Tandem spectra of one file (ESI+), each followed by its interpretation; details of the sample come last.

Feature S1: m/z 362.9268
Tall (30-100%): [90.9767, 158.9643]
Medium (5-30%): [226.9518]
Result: Likely inorganic or metal-containing ion. (p = 0.80). It comes off at 627 s.

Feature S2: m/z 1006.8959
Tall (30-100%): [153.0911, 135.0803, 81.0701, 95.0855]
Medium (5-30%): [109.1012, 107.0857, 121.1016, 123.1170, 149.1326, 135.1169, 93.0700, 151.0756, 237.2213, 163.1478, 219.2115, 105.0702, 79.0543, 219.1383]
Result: Low-mass fragments fit 163.1478 C12H19+, 149.1326 C11H17+, 135.1169 C10H15+, 123.1170 C9H15+, 121.1016 C9H13+, 109.1012 C8H13+, 107.0857 C8H11+, 105.0702 C8H9+, 95.0855 C7H11+, 93.0700 C7H9+, 81.0701 C6H9+, 79.0543 C6H7+. No confident formula. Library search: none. It comes off at 641 s.

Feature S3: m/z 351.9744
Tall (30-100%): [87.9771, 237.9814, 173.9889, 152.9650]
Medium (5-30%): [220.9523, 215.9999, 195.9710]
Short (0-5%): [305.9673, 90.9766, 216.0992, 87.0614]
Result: Likely inorganic or metal-containing ion. (p = 0.80). It comes off at 661 s.

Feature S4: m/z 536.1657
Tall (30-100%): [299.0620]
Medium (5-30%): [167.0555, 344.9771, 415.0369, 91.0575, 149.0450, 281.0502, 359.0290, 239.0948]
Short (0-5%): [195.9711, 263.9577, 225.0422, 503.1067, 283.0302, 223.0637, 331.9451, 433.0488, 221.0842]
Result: Likely siloxane background ion. (p = 0.95). It comes off at 653 s.

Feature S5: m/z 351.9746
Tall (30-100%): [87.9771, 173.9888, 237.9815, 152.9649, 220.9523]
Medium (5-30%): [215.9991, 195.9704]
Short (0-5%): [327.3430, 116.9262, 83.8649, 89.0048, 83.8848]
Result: Likely inorganic or metal-containing ion. (p = 0.80). It comes off at 614 s.

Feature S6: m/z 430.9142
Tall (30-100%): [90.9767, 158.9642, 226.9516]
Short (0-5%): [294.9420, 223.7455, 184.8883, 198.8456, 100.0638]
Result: Reads as salt cluster ion (C6H6O12Na7+). (p = 0.84). It comes off at 561 s.

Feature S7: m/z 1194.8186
Tall (30-100%): [219.1747 [C15H23O+ (piece *Cc1cc(C(C)(C)C)c(O)c(C(C)(C)C)c1)], 563.2275, 163.1119 [C11H15O+], 619.2901, 731.4176 [C44H59O9+], 675.3516 [C40H51O9+]]
Medium (5-30%): [729.2916 [C41H45O12+], 107.0493 [C7H7O+ hydroxybenzyl], 149.0604 [C9H9O2+], 415.1758 [C23H27O7+], 205.1223 [C13H17O2+], 83.0494 [C5H7O+], 785.3499, 787.4795 [C48H67O9+], 203.1432 [C14H19O+]]
Short (0-5%): [843.5341, 899.5943, 841.4085]
Result: Likely Antioxidant 1010, CC(C)(C)c1cc(CCC(=O)OCC(COC(=O)CCc2cc(C(C)(C)C)c(O)c(C(C)(C)C)c2)(COC(=O)CCc2cc(C(C)(C)C)c(O)c(C(C)(C)C)c2)COC(=O)CCc2cc(C(C)(C)C)c(O)c(C(C)(C)C)c2)cc(C(C)(C)C)c1O (C73H108O12, [M+NH4]+). (p = 0.85). It comes off at 660 s.
Chance of each structure for C73H108O12 [M+NH4]+: 0.85 Antioxidant 1010, CC(C)(C)c1cc(CCC(=O)OCC(COC(=O)CCc2cc(C(C)(C)C)c(O)c(C(C)(C)C)c2)(COC(=O)CCc2cc(C(C)(C)C)c(O)c(C(C)(C)C)c2)COC(=O)CCc2cc(C(C)(C)C)c(O)c(C(C)(C)C)c2)cc(C(C)(C)C)c1O | 0.15 none of these

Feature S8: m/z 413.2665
Tall (30-100%): [413.2656 [C24H38NaO4+ precursor]]
Medium (5-30%): [301.1412 [C16H22NaO4+], 90.9767, 109.1009 [C8H13+], 189.0171]
Short (0-5%): [129.9061]
Result: Tentatively Diisooctyl phthalate, CC(C)CCCCCOC(=O)c1ccccc1C(=O)OCCCCCC(C)C or a related isomer (C24H38O4, [M+Na]+). Likely class: Benzene and substituted derivatives. (p = 0.52). It comes off at 542 s.
Chance of each structure for C24H38O4 [M+Na]+: 0.30 Dioctyl Phthalate, CCCCCCCCOC(=O)c1ccccc1C(=O)OCCCCCCCC | 0.09 Diisooctyl phthalate, CC(C)CCCCCOC(=O)c1ccccc1C(=O)OCCCCCC(C)C | 0.04 bis(2-methylheptyl) benzene-1,2-dicarboxylate, CCCCCC(C)COC(=O)c1ccccc1C(=O)OCC(C)CCCCC | 0.04 CCCCCCC(C)OC(=O)c1ccccc1C(=O)OC(C)CCCCCC | 0.53 none of these

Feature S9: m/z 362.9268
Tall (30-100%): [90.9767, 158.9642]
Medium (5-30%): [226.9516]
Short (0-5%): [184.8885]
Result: Likely inorganic or metal-containing ion. (p = 0.80). It comes off at 555 s.

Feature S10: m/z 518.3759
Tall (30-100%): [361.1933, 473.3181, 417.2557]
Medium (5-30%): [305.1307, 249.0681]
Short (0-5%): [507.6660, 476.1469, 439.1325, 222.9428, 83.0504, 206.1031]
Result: Precursor loses C2H7N to 473.3181. Ranked ion formulas (unconfirmed): C31H53NO3P+ 0.20. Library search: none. It comes off at 544 s.

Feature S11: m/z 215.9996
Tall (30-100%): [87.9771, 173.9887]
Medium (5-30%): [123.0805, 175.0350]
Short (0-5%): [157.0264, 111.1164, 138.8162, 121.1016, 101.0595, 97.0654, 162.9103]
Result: Precursor loses C2H2O to 173.9887. No confident formula. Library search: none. It comes off at 596 s.

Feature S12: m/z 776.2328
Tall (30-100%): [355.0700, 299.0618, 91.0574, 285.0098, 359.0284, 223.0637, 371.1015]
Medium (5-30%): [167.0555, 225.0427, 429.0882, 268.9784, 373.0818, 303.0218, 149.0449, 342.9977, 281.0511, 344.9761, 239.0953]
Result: Likely siloxane background ion. (p = 0.95). It comes off at 615 s.

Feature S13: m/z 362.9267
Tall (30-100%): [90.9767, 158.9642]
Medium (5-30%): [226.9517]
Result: Reads as salt cluster ion (C5H5O10Na6+). (p = 0.94). It comes off at 668 s.

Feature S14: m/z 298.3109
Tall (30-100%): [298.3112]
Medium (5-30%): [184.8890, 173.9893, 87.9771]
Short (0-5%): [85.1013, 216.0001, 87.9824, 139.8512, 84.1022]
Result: Best ion formula, uncertain: C19H40NO+. This ion alone may not settle the call. It comes off at 529 s.

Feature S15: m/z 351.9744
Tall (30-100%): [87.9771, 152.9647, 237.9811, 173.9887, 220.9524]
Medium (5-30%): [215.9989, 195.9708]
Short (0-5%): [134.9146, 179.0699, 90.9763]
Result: Likely inorganic or metal-containing ion. (p = 0.80). It comes off at 641 s.

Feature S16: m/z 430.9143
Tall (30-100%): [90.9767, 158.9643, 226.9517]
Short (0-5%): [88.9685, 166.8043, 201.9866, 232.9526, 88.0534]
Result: Reads as salt cluster ion (C6H6O12Na7+). (p = 0.84). It comes off at 522 s.

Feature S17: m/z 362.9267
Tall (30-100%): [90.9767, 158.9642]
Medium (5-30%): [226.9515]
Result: Reads as salt cluster ion (C5H5O10Na6+). (p = 0.94). It comes off at 591 s.

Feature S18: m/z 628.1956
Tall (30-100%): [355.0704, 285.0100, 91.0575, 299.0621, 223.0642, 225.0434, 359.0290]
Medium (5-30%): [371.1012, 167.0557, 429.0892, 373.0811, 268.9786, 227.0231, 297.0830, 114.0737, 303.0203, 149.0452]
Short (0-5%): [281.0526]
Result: Likely siloxane background ion. (p = 0.95). It comes off at 519 s.

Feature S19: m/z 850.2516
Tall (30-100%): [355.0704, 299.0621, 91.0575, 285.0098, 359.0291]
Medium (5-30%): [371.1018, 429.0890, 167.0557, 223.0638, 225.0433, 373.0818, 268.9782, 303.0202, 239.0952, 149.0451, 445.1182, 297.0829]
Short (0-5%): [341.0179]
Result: Likely siloxane background ion. (p = 0.95). It comes off at 647 s.

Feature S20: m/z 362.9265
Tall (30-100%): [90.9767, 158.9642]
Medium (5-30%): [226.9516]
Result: Reads as salt cluster ion (C5H5O10Na6+). (p = 0.94). It comes off at 617 s.

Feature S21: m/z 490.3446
Tall (30-100%): [361.1930 [C21H30O3P+], 417.2556 [C25H38O3P+], 305.1302 [C17H22O3P+], 473.3182 [C29H46O3P+]]
Medium (5-30%): [249.0675 [C13H14O3P+]]
Result: Best ion formula, uncertain: C29H49NO3P+. Likely class: Benzene and substituted derivatives. (p = 0.78). It comes off at 544 s.
Chance of each structure for C29H45O3P [M+NH4]+: 0.30 bis(2,4-ditert-butylphenyl) methyl phosphite, COP(Oc1ccc(C(C)(C)C)cc1C(C)(C)C)Oc1ccc(C(C)(C)C)cc1C(C)(C)C | 0.11 CC(C)(C)c1ccc(OP(C)(=O)Oc2ccc(C(C)(C)C)cc2C(C)(C)C)c(C(C)(C)C)c1 | 0.59 none of these

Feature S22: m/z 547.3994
Tall (30-100%): [305.1388 [C17H21O5+], 193.0134 [C9H5O5+]]
Medium (5-30%): [113.1326 [C8H17+], 346.1656]
Short (0-5%): [323.1505, 508.1520, 211.0248, 91.9037, 482.0119, 90.9768, 117.0008]
Result: Ion C33H55O6+, likely [M+H]+ of C33H54O6; structure open. Likely class: Benzene and substituted derivatives. (p = 0.99). It comes off at 672 s.
Chance of each structure for C33H54O6 [M+H]+: 0.30 Tris(2-ethylhexyl)trimellitate, CCCCC(CC)COC(=O)c1ccc(C(=O)OCC(CC)CCCC)c(C(=O)OCC(CC)CCCC)c1 | 0.15 trioctyl benzene-1,2,4-tricarboxylate, CCCCCCCCOC(=O)c1ccc(C(=O)OCCCCCCCC)c(C(=O)OCCCCCCCC)c1 | 0.14 tris(6-methylheptyl) benzene-1,2,4-tricarboxylate, CC(C)CCCCCOC(=O)c1ccc(C(=O)OCCCCCC(C)C)c(C(=O)OCCCCCC(C)C)c1 | 0.41 none of these

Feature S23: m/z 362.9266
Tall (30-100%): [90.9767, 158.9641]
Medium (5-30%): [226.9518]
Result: Reads as salt cluster ion (C5H5O10Na6+). (p = 0.94). It comes off at 643 s.

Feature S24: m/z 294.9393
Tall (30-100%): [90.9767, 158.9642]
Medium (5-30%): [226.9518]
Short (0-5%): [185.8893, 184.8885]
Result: Likely inorganic or metal-containing ion. (p = 0.80). It comes off at 570 s.

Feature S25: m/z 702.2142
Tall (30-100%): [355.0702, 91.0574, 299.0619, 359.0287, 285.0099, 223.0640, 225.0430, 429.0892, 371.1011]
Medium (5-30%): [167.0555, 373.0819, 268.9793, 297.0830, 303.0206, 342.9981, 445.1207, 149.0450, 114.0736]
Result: Likely siloxane background ion. (p = 0.95). It comes off at 574 s.

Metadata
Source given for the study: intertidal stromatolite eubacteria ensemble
Acquired on: Q Exactive
Preparation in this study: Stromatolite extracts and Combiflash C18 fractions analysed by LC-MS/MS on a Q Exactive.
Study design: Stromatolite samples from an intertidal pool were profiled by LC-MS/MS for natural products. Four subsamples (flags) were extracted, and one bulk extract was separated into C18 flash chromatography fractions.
Setting: intertidal pool
Study: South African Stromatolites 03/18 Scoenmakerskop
